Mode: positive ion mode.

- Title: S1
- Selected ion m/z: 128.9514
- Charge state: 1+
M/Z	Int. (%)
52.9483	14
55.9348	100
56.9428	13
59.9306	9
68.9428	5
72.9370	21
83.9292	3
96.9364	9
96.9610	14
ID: Likely inorganic or metal-containing ion. Confidence 0.80.

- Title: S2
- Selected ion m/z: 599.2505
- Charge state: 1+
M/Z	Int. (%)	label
132.9860	1
142.9356	1
193.0543	2
227.1169	1
252.1179	1
255.1054	1
285.1229	5	C16H17N2O3+
287.1332	1
288.1350	1
297.1216	5	C17H17N2O3+
313.1190	7	C20H15N3O+•
464.1747	1
479.2599	1
553.0975	2
553.2836	1
581.2385	39	C33H33N4O6+
582.2425	7
599.2477	100	C33H35N4O7+ precursor
ID: Ion C33H35N4O7+, likely [M+H]+ of C33H34N4O7; structure open. Class: Tetrapyrroles and derivatives. Confidence 0.88.

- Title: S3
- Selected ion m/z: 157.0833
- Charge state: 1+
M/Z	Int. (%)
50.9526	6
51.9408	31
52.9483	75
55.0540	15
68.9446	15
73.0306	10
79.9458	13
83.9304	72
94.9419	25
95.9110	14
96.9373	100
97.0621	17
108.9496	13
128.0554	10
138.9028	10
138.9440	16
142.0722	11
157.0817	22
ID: Likely inorganic or metal-containing ion. Confidence 0.80.

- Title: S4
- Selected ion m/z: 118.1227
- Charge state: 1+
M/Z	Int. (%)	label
44.0499	34	C2H6N+
45.0343	13	C2H5O+
46.0652	2
46.9877	4
58.0653	89	C3H8N+
59.0735	100
67.9350	6
70.0648	2
71.9283	6
72.0809	21	C4H10N+
72.9366	23
73.9364	6
74.0964	6	C4H12N+
89.9388	3
100.1121	17	C6H14N+
118.1224	13	C6H16NO+ precursor
ID: [M+H]+ of C6H15NO, probably N,N-Diethylethanolamine, CCN(CC)CCO. Class: Organonitrogen compounds. Confidence 0.79.
Structure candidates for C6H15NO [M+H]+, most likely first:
- N,N-Diethylethanolamine, CCN(CC)CCO: 79%
- other: 21%

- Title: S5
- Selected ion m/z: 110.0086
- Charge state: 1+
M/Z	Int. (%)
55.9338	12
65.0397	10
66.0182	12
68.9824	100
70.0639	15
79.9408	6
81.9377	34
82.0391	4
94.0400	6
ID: Likely inorganic or metal-containing ion. Confidence 0.80.

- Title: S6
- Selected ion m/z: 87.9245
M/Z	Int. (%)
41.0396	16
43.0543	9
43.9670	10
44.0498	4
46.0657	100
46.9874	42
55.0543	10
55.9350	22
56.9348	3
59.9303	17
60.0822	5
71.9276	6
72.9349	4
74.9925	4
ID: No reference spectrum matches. Formula: undetermined. Losses from the precursor: CO to 59.9303.

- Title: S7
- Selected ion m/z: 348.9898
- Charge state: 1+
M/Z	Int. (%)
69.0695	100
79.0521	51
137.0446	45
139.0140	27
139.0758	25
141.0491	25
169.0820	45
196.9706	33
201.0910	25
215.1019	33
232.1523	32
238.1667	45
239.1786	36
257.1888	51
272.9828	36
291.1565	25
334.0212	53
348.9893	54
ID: Best ion formula, uncertain: C9H18Cl3NaO4P+.

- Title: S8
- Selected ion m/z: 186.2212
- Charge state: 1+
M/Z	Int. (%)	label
41.0394	8	C3H5+
57.0701	31	C4H9+
74.0966	24	C4H12N+
81.9521	6
91.0526	3
95.0473	4
100.0382	6
106.9728	4
124.0074	4
124.9322	3
125.8669	2
126.8898	2
130.1584	40	C8H20N+
138.9776	3
143.0727	1
154.9736	3
168.1746	1
186.2210	100	C12H28N+ precursor
ID: Best ion formula, uncertain: C12H28N+. The call may need more than this one scan. Confidence 0.61.

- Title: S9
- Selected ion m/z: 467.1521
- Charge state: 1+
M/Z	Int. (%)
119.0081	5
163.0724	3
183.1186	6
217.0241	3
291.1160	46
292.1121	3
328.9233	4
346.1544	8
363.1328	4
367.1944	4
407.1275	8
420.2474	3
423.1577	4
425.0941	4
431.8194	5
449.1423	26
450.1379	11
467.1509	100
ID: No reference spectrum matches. Formula candidates: C21H22F3N4O5+, score 0.15.

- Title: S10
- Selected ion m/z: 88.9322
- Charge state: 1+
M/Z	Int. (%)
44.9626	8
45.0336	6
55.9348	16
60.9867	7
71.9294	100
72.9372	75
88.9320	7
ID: Likely inorganic or metal-containing ion. Confidence 0.80.

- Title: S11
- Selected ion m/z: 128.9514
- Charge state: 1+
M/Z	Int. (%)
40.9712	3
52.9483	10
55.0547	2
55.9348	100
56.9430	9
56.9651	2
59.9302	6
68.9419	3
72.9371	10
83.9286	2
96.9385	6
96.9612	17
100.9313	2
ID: Likely inorganic or metal-containing ion. Confidence 0.80.

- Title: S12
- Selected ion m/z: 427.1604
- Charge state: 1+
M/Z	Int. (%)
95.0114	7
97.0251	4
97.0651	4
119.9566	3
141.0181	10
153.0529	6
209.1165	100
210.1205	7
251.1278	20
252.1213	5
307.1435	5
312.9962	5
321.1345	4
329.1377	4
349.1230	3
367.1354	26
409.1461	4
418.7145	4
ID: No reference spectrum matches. Formula: undetermined. Losses from the precursor: C6H8O6 to 251.1278. Fragments with one fitting formula: 141.0181 C6H5O4+.

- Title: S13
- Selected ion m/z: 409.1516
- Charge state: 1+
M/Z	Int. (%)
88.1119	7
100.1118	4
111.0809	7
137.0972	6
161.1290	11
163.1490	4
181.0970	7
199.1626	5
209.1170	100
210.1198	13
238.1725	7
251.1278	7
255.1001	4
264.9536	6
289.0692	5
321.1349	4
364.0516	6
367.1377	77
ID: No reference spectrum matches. Formula: undetermined. Fragments with one fitting formula: 111.0809 C7H11O+, 88.1119 C5H14N+.

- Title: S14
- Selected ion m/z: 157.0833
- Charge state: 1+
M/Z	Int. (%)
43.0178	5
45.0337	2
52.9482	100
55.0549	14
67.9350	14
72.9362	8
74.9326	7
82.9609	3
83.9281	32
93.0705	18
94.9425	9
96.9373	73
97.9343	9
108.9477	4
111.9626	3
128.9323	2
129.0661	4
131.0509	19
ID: Likely inorganic or metal-containing ion. Confidence 0.80.

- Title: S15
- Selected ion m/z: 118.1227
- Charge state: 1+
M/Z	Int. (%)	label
44.0498	31	C2H6N+
45.0338	13	C2H5O+
46.0664	2
55.9350	3
58.0654	57	C3H8N+
59.0732	100
67.9339	2
71.9291	4
72.0812	20	C4H10N+
72.9370	17
73.9370	4
74.0609	3
74.0954	5	C4H12N+
76.9326	6
89.9405	3
100.1118	6	C6H14N+
104.0603	2
118.1219	5	C6H16NO+ precursor
ID: [M+H]+ of C6H15NO, probably N,N-Diethylethanolamine, CCN(CC)CCO. Class: Organonitrogen compounds. Confidence 0.79.
Structure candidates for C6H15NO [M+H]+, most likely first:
- N,N-Diethylethanolamine, CCN(CC)CCO: 79%
- other: 21%

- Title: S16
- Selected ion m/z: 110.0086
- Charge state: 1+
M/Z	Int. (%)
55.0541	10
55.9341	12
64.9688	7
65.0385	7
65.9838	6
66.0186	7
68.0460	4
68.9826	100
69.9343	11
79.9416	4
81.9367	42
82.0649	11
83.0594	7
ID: Likely inorganic or metal-containing ion. Confidence 0.80.

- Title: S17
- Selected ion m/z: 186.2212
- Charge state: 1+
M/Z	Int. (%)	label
41.0389	9	C3H5+
43.0184	5
54.9448	2
55.0176	4
55.0521	4
55.9344	5
57.0700	60	C4H9+
69.9507	3
74.0961	40	C4H12N+
101.9643	3
130.1587	51	C8H20N+
131.0859	3
138.9772	6
143.0766	3
144.0780	3
154.8924	4
168.0794	9
186.2210	100	C12H28N+ precursor
ID: Best ion formula, uncertain: C12H28N+. The call may need more than this one scan. Confidence 0.63.

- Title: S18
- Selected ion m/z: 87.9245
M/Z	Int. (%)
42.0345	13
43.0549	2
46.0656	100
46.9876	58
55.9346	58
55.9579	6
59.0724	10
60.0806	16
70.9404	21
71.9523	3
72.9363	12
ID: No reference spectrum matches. Formula: undetermined.

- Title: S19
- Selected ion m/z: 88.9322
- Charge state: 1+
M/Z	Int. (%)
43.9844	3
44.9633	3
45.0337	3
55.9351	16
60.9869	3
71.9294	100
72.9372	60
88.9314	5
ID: Likely inorganic or metal-containing ion. Confidence 0.80.

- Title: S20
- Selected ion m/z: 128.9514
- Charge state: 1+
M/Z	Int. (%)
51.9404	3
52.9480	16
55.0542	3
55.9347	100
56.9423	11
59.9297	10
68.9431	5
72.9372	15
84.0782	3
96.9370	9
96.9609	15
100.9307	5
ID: Likely inorganic or metal-containing ion. Confidence 0.80.

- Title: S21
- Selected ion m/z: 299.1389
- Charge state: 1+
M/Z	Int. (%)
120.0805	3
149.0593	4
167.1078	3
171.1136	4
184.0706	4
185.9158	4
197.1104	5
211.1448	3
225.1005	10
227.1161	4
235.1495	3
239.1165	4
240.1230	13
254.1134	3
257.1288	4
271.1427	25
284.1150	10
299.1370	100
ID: Ion formula C17H19N2O3+; adduct and structure open.

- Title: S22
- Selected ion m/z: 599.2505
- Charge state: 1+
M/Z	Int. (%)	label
87.0385	1
102.0544	1
133.0844	1
169.0948	1
199.1337	1
285.1221	3	C16H17N2O3+
297.1222	7	C17H17N2O3+
299.1373	1
313.1180	7	C17H17N2O4+
479.2517	1
514.1731	1
563.2267	1
581.2372	35	C33H33N4O6+
582.2379	6
590.2298	1
599.2484	100	C33H35N4O7+ precursor
ID: Ion C33H35N4O7+, likely [M+H]+ of C33H34N4O7; structure open. Class: Tetrapyrroles and derivatives. Confidence 0.89.

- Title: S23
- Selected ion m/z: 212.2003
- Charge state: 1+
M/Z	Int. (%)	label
44.0130	8	CH2NO+
55.0543	14	C4H7+
57.0706	5	C4H9+
58.0654	4	C3H8N+
69.0700	18	C5H9+
69.9961	3
72.0435	3	C3H6NO+
74.0600	4	C3H8NO+
81.0717	4
83.0849	20	C6H11+
84.9370	5
97.1020	4
105.0703	3	C8H9+
109.0063	3
151.8627	16
170.1551	14
185.9980	5
212.2003	100	C13H26NO+ precursor
ID: Tentatively N-Ethyl-4-menthane-3-carboxamide, CCNC(=O)C1CC(C)CCC1C(C)C (C13H25NO, [M+H]+). Class: Prenol lipids. Confidence 0.56.
Structure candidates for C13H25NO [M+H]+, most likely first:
- N-Ethyl-4-menthane-3-carboxamide, CCNC(=O)C1CC(C)CCC1C(C)C: 56%
- other: 44%

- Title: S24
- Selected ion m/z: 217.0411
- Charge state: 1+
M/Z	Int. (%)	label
51.9407	6
55.0542	8
56.9646	9
84.9379	18
118.0668	8
129.0678	7
140.8712	6
147.0835	7
150.0158	7
152.0599	7
153.0711	6
164.0601	6
181.0644	92	C13H9O+
182.0714	100	C13H10O+•
189.1241	7
199.0258	12
199.1488	7
217.0408	94	C13H10ClO+ precursor
ID: Best ion formula, uncertain: C13H10ClO+. The call may need more than this one scan. Confidence 0.83.

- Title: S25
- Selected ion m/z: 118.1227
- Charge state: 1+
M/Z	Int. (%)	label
44.0501	32	C2H6N+
45.0341	8	C2H5O+
46.0652	4	C2H8N+
55.9343	3
58.0655	76	C3H8N+
59.0732	100
71.9294	10
72.0812	19	C4H10N+
72.9372	14
73.9383	5
74.0964	6	C4H12N+
76.9333	3
91.0545	2
100.1117	12	C6H14N+
118.1223	6	C6H16NO+ precursor
ID: [M+H]+ of C6H15NO, probably N,N-Diethylethanolamine, CCN(CC)CCO. Class: Organonitrogen compounds. Confidence 0.79.
Structure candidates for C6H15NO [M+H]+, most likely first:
- N,N-Diethylethanolamine, CCN(CC)CCO: 79%
- other: 21%

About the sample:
Organism: Homo sapiens
Mass spectrometer: 6545 Q-TOF LC/MS
Data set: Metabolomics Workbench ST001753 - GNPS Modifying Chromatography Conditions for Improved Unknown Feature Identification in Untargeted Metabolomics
Tags: GNPS
